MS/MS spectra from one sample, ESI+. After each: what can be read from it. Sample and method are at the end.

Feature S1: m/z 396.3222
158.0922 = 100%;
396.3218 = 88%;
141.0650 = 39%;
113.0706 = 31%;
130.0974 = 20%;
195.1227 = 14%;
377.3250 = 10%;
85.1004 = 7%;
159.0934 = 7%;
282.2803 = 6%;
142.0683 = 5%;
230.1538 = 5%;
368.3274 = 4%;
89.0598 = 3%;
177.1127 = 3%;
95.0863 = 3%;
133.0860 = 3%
Tentative composition C22H42N3O3+. tR 396 s.
Peak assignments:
396.3218 C22H42N3O3+ precursor
368.3274 C21H42N3O2+ (CO lost)
158.0922 C6H12N3O2+
141.0650 C6H9N2O2+
130.0974 C5H12N3O+
113.0706 C5H9N2O+
85.1004 C6H13+

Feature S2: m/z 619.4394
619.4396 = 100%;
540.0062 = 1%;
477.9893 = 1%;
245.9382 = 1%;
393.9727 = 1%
Tentative composition C31H64NaO10+. Another ion of the same compound would help confirm this. tR 390 s.

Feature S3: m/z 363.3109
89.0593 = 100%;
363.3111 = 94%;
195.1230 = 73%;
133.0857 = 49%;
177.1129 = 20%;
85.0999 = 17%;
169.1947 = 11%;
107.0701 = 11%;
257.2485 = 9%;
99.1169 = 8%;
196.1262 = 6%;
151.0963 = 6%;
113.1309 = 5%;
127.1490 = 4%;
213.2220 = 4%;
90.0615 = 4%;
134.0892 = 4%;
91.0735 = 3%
Tentatively 3,6,9,12-Tetraoxatetracosan-1-ol, CCCCCCCCCCCCOCCOCCOCCOCCO or a related isomer (C20H42O5, [M+H]+). tR 389 s.
Ranked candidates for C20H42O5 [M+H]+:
3,6,9,12-Tetraoxatetracosan-1-ol, CCCCCCCCCCCCOCCOCCOCCOCCO, p=0.41
something else, p=0.59
Peak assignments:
363.3111 C20H43O5+ precursor
195.1230 C8H19O5+
169.1947 C12H25+
151.0963 C6H15O4+
107.0701 C4H11O3+
99.1169 C7H15+
